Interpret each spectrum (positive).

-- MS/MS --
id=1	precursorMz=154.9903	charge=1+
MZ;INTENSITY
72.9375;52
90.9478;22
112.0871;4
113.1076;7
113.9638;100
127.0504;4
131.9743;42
Likely inorganic or metal-containing ion. Elutes at 4.8 min.

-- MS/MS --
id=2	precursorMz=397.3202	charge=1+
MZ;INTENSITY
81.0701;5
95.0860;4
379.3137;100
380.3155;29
Ranked ion formulas (unconfirmed): C26H41N2O+ (64% of fragment height). The first would be C26H40N2O as [M+H]+. Under C26H41N2O+: peaks explained: 379.3137 C26H39N2+, 95.0860 C7H11+, 81.0701 C6H9+. Elutes at 4.8 min.

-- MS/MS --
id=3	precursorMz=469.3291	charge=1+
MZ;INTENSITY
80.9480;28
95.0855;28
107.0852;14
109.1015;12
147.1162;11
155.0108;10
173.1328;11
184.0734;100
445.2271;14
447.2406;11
Ranked ion formulas (unconfirmed): C30H45O4+ (67% of fragment height). Fragments with one fitting formula: 173.1328 C13H17+, 109.1015 C8H13+, 107.0852 C8H11+, 95.0855 C7H11+. Elutes at 4.8 min.

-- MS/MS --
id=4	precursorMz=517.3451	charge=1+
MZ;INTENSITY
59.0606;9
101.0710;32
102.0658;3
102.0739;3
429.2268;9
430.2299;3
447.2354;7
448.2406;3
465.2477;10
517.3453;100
Fragments with one fitting formula: 102.0658 C3H8N3O+, 101.0710 C4H9N2O+, 59.0606 C2H7N2+. Elutes at 4.8 min.

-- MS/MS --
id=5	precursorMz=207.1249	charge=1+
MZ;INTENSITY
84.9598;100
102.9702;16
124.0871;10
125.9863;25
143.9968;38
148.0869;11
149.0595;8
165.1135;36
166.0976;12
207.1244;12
Tentative composition C10H15N4O+. A better scan would help confirm this. Some main peaks are unassigned, so the spectrum may be mixed. Elutes at 4.9 min.

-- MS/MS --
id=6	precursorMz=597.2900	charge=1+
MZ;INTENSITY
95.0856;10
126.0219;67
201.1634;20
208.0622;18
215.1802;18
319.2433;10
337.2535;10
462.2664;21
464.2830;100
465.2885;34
Fragments with one fitting formula: 95.0856 C7H11+. Elutes at 4.9 min.

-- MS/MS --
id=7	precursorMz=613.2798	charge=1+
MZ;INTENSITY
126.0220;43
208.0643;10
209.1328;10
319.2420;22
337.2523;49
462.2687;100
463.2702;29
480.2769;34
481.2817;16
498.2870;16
Tentatively 3-Sulfocholyltaurine, CC(CCC(=O)NCCS(=O)(=O)O)C1CCC2C3C(O)CC4CC(OS(=O)(=O)O)CCC4(C)C3CC(O)C12C or a related isomer (C26H45NO10S2, [M+NH4]+). Class: Steroids and steroid derivatives. Elutes at 5.0 min.
Fragment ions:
  126.0220: C2H8NO3S+
  208.0643: C7H14NO4S+
Possible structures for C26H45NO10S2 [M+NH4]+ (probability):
  3-Sulfocholyltaurine, CC(CCC(=O)NCCS(=O)(=O)O)C1CCC2C3C(O)CC4CC(OS(=O)(=O)O)CCC4(C)C3CC(O)C12C: 0.28
  CC(CCC(=O)NCCS(=O)(=O)O)C1CCC2C3C(OS(=O)(=O)O)CC4CC(O)CCC4(C)C3CC(O)C12C: 0.14
  CC(CCC(=O)NCCS(=O)(=O)O)C1CCC2C3C(O)CC4CC(O)CCC4(C)C3CC(OS(=O)(=O)O)C12C (in silico): 0.03
  something else: 0.55

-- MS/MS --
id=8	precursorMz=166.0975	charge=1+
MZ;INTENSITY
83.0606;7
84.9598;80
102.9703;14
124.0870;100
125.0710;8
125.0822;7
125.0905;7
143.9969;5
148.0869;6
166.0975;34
Tentative composition C8H12N3O+. Elutes at 5.0 min.
Fragment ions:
  83.0606: C4H7N2+ loss of C4H5NO
  124.0870: C6H10N3+ loss of C2H2O
  125.0710: C6H9N2O+ loss of C2H3N
  148.0869: C8H10N3+ loss of H2O
  166.0975: C8H12N3O+ (precursor)
Possible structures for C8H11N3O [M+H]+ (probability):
  N-(4,6-dimethylpyrimidin-2-yl)acetamide, CC(=O)Nc1nc(C)cc(C)n1: 0.04
  1-(4,6-dimethyl-1,3,5-triazin-2-yl)propan-2-one, CC(=O)Cc1nc(C)nc(C)n1: 0.03
  N-(2,6-dimethylpyrimidin-4-yl)acetamide, CC(=O)Nc1cc(C)nc(C)n1 (in silico): 0.03
  something else: 0.90

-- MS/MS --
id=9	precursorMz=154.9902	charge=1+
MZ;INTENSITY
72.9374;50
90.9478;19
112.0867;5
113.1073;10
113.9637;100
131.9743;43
Likely inorganic or metal-containing ion. Elutes at 5.1 min.

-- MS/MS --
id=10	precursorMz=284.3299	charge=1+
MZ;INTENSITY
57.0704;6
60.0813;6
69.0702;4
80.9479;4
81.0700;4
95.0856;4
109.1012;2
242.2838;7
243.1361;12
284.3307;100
Tentative composition C19H42N+. The call may need more than this one scan. Elutes at 5.1 min.

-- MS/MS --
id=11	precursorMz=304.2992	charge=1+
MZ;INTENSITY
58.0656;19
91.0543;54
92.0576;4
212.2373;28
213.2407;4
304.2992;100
[M]+ of C21H38N; probably Benzododecinium, CCCCCCCCCCCC[N+](C)(C)Cc1ccccc1 or a near isomer. Elutes at 5.1 min.
Fragment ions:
  58.0656: C3H8N+
  91.0543: C7H7+
  212.2373: C14H30N+ loss of C7H8
  304.2992: C21H38N+ (precursor)
Possible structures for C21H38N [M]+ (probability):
  Benzododecinium, CCCCCCCCCCCC[N+](C)(C)Cc1ccccc1: 0.82
  something else: 0.18

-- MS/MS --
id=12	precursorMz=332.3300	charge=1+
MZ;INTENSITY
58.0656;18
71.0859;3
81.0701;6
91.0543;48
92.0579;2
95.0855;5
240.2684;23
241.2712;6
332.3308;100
[M]+ of C23H42N; probably Benzyl-dimethyl-tetradecylammonium, CCCCCCCCCCCCCC[N+](C)(C)Cc1ccccc1 or a near isomer. Class: Benzene and substituted derivatives. Elutes at 5.1 min.
Fragment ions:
  58.0656: C3H8N+
  71.0859: C5H11+
  81.0701: C6H9+
  91.0543: C7H7+
  95.0855: C7H11+
  240.2684: C16H34N+ loss of C7H8
  332.3308: C23H42N+ (precursor)
Possible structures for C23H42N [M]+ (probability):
  Benzyl-dimethyl-tetradecylammonium, CCCCCCCCCCCCCC[N+](C)(C)Cc1ccccc1: 0.81
  something else: 0.19

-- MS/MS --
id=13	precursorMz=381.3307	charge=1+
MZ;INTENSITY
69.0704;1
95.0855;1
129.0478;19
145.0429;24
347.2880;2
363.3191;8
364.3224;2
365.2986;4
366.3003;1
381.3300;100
Losses from the precursor: H2O to 363.3191. Fragments with one fitting formula: 95.0855 C7H11+, 69.0704 C5H9+. Elutes at 5.2 min.

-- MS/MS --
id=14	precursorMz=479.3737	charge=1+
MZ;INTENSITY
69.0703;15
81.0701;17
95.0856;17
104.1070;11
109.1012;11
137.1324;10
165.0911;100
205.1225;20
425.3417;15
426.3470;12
Tentatively Cc1c(C)c2c(c(C)c1O)CCC(C)(CCCC(C)CCCC(C)(O)CCC(O)C(C)(C)O)O2 or a related isomer (C29H50O5, [M+H]+). Elutes at 5.3 min.
Fragment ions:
  69.0703: C5H9+
  81.0701: C6H9+
  95.0856: C7H11+
  109.1012: C8H13+
  137.1324: C10H17+
  165.0911: C10H13O2+
  205.1225: C13H17O2+
  425.3417: C29H45O2+ loss of 3 H2O
  426.3470: C29H46O2+•
Possible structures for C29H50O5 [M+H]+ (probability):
  Cc1c(C)c2c(c(C)c1O)CCC(C)(CCCC(C)CCCC(C)(O)CCC(O)C(C)(C)O)O2: 0.11
  CCC(O)C(O)CCC(C)(O)CCCC(C)CCCC1(C)CCc2c(C)c(O)c(C)c(C)c2O1: 0.06
  Cc1c(C)c2c(c(C)c1O)CCC(C)(CCCC(CO)CCCC(CO)CCCC(C)CO)O2: 0.04
  something else: 0.79

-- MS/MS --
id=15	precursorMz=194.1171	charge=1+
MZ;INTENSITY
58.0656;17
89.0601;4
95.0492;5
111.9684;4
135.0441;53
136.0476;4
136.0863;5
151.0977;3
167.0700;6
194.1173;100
C11H16NO2+; most likely C11H15NO2 as [M+H]+. No structure assigned. Elutes at 5.3 min.
Fragment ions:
  58.0656: C3H8N+ loss of C8H8O2
  95.0492: C6H7O+ loss of C5H9NO
  135.0441: C8H7O2+ loss of C3H9N
  194.1173: C11H16NO2+ (precursor)

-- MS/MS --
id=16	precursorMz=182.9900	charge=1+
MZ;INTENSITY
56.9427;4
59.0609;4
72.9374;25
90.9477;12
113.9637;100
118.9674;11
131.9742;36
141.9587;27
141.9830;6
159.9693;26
Likely inorganic or metal-containing ion. Elutes at 5.5 min.

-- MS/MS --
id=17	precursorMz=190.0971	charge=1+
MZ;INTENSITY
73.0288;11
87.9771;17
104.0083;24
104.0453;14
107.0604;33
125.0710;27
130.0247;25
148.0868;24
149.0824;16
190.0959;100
Losses from the precursor: C2H2O to 148.0868. Fragments with one fitting formula: 107.0604 C6H7N2+. Elutes at 5.6 min.

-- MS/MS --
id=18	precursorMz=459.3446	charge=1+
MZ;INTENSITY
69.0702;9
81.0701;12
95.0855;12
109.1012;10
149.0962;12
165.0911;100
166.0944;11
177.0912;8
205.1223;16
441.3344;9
C29H47O4+; most likely C29H46O4 as [M+H]+. No structure assigned. Elutes at 5.6 min.
Fragment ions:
  69.0702: C5H9+
  81.0701: C6H9+
  95.0855: C7H11+
  109.1012: C8H13+
  149.0962: C10H13O+
  165.0911: C10H13O2+
  177.0912: C11H13O2+
  205.1223: C13H17O2+
  441.3344: C29H45O3+ loss of H2O
Possible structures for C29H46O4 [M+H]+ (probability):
  CC(=CCCC(C)CCCC(C)CCCC1(C)CCc2c(C)c(O)c(C)c(C)c2O1)C(=O)O (in silico): 0.14
  Cc1c(C)c2c(c(C=O)c1O)CCC(C)(C(=O)CCC(C)CCCC(C)CCCC(C)C)O2: 0.10
  something else: 0.76

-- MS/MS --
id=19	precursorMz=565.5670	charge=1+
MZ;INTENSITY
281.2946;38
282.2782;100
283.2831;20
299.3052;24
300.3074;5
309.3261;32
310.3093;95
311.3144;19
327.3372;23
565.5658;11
[M+H]+ of C36H72N2O2; probably N-[2-(hexadecanoylamino)ethyl]octadecanamide, CCCCCCCCCCCCCCCCCC(=O)NCCNC(=O)CCCCCCCCCCCCCCC or a near isomer. Elutes at 5.8 min.
Fragment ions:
  281.2946: C18H37N2+
  282.2782: C18H36NO+
  299.3052: C18H39N2O+
  309.3261: C20H41N2+
  310.3093: C20H40NO+
  327.3372: C20H43N2O+
  565.5658: C36H73N2O2+ (precursor)
Possible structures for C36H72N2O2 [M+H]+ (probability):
  N-[2-(hexadecanoylamino)ethyl]octadecanamide, CCCCCCCCCCCCCCCCCC(=O)NCCNC(=O)CCCCCCCCCCCCCCC: 0.73
  something else: 0.27

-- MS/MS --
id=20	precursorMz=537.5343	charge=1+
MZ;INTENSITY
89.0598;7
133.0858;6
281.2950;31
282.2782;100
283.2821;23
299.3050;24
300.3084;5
Tentatively N-[2-(hexadecanoylamino)ethyl]hexadecanamide, CCCCCCCCCCCCCCCC(=O)NCCNC(=O)CCCCCCCCCCCCCCC or a related isomer (C34H68N2O2, [M+H]+). Elutes at 5.8 min.
Fragment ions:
  281.2950: C18H37N2+
  282.2782: C18H36NO+
  299.3050: C18H39N2O+
Possible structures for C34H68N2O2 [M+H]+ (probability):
  N-[2-(hexadecanoylamino)ethyl]hexadecanamide, CCCCCCCCCCCCCCCC(=O)NCCNC(=O)CCCCCCCCCCCCCCC: 0.67
  something else: 0.33

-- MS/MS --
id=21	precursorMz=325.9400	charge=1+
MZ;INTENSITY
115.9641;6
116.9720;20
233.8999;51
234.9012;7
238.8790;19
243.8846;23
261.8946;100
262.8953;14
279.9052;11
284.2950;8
Likely inorganic or metal-containing ion. Elutes at 5.8 min.

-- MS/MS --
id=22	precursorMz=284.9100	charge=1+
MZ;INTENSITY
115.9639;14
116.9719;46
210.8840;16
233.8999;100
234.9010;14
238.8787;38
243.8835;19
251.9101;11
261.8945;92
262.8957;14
Likely inorganic or metal-containing ion. Elutes at 5.8 min.

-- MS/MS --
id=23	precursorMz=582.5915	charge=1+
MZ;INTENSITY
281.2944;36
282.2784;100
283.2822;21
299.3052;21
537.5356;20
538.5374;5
[M+NH4]+ of C36H72N2O2; probably N-[2-(hexadecanoylamino)ethyl]octadecanamide, CCCCCCCCCCCCCCCCCC(=O)NCCNC(=O)CCCCCCCCCCCCCCC or a near isomer. Elutes at 5.9 min.
Fragment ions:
  281.2944: C18H37N2+
  282.2784: C18H36NO+
  299.3052: C18H39N2O+
  537.5356: C34H69N2O2+ loss of C2H7N
Possible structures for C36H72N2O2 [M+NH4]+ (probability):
  N-[2-(hexadecanoylamino)ethyl]octadecanamide, CCCCCCCCCCCCCCCCCC(=O)NCCNC(=O)CCCCCCCCCCCCCCC: 0.71
  something else: 0.29

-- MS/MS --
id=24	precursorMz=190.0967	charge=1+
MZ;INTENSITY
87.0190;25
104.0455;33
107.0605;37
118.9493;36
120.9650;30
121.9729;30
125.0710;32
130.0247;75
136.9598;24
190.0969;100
Tentative composition C10H12N3O+. The call may need more than this one scan. Some main peaks are unassigned, so the spectrum may be mixed. Elutes at 5.9 min.

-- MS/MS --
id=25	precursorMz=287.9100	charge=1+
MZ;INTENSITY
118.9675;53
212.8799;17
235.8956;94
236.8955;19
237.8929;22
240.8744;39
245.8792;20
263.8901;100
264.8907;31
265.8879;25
Likely inorganic or metal-containing ion. Elutes at 5.9 min.

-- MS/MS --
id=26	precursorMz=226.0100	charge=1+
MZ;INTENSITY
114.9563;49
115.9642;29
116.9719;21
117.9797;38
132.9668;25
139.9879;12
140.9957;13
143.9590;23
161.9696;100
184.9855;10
Likely inorganic or metal-containing ion. Elutes at 6.0 min.

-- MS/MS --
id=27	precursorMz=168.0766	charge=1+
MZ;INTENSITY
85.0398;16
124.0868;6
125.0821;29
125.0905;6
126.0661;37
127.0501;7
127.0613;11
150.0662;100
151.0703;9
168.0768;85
C7H10N3O2+; most likely C7H9N3O2 as [M+H]+. No structure assigned. Elutes at 6.0 min.
Fragment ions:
  85.0398: C3H5N2O+ loss of C4H5NO
  124.0868: C6H10N3+ loss of CO2
  126.0661: C5H8N3O+ loss of C2H2O
  127.0501: C5H7N2O2+ loss of C2H3N
  150.0662: C7H8N3O+ loss of H2O
  168.0768: C7H10N3O2+ (precursor)

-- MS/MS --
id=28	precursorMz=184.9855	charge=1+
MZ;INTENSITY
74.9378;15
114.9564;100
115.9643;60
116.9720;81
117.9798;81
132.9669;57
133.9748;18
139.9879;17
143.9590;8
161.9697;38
Likely inorganic or metal-containing ion. Elutes at 6.0 min.

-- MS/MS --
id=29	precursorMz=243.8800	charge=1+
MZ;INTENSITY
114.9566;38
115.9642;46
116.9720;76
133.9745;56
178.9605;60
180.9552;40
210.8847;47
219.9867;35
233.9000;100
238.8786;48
Likely inorganic or metal-containing ion. Elutes at 6.1 min.

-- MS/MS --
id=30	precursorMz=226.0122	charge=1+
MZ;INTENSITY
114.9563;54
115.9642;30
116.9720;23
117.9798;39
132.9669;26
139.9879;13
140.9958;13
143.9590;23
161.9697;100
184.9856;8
Likely inorganic or metal-containing ion. Elutes at 6.1 min.

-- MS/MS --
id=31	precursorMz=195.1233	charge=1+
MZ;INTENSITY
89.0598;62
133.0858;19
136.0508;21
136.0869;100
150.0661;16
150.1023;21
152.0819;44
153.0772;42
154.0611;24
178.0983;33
Tentative composition C9H15N4O+. This ion alone may not settle the call. Elutes at 6.1 min.
Fragment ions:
  136.0508: C6H6N3O+ loss of C3H9N
  136.0869: C7H10N3+ loss of C2H5NO
  150.0661: C7H8N3O+ loss of C2H7N
  150.1023: C8H12N3+ loss of CH3NO
  152.0819: C7H10N3O+ loss of C2H5N
  153.0772: C6H9N4O+ loss of C3H6
  178.0983: C9H12N3O+ loss of NH3

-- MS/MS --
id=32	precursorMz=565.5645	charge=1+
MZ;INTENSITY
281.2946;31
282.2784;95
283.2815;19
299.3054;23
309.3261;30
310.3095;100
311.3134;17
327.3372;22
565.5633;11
[M+H]+ of C36H72N2O2; probably N-[2-(hexadecanoylamino)ethyl]octadecanamide, CCCCCCCCCCCCCCCCCC(=O)NCCNC(=O)CCCCCCCCCCCCCCC or a near isomer. Class: Fatty Acyls. Elutes at 6.1 min.
Fragment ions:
  281.2946: C18H37N2+
  282.2784: C18H36NO+
  299.3054: C18H39N2O+
  309.3261: C20H41N2+
  310.3095: C20H40NO+
  327.3372: C20H43N2O+
  565.5633: C36H73N2O2+ (precursor)
Possible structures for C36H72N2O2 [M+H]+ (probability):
  N-[2-(hexadecanoylamino)ethyl]octadecanamide, CCCCCCCCCCCCCCCCCC(=O)NCCNC(=O)CCCCCCCCCCCCCCC: 0.73
  something else: 0.27

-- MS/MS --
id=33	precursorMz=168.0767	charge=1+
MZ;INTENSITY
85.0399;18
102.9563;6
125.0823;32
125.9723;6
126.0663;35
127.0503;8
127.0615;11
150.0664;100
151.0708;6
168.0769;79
C7H10N3O2+; most likely C7H9N3O2 as [M+H]+. No structure assigned. Elutes at 6.1 min.
Fragment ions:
  85.0399: C3H5N2O+ loss of C4H5NO
  126.0663: C5H8N3O+ loss of C2H2O
  127.0503: C5H7N2O2+ loss of C2H3N
  150.0664: C7H8N3O+ loss of H2O
  168.0769: C7H10N3O2+ (precursor)

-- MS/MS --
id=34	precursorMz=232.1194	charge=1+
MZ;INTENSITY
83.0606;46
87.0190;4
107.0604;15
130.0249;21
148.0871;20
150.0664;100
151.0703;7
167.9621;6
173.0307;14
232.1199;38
C11H14N5O+; most likely C11H13N5O as [M+H]+. No structure assigned. Elutes at 6.2 min.
Fragment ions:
  83.0606: C4H7N2+ loss of C7H7N3O
  107.0604: C6H7N2+ loss of C5H7N3O
  148.0871: C8H10N3+ loss of C3H4N2O
  150.0664: C7H8N3O+ loss of C4H6N2
  232.1199: C11H14N5O+ (precursor)

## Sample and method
Species: Mus musculus
MS platform: Q Exactive
Preparation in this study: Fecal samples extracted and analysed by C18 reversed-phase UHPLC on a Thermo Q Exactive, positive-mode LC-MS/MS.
Treatment: sleep disruption
Medium: high-fat diet
Method: C18 RP UHPLC, Q Exactive, positive mode
Latitude and longitude as deposited: 42.06 N, 87.67 W
Time: day 4 of sleep disruption
Material: feces
Strain: C57BL/6N
Data set: ONR MouseStudy
MassIVE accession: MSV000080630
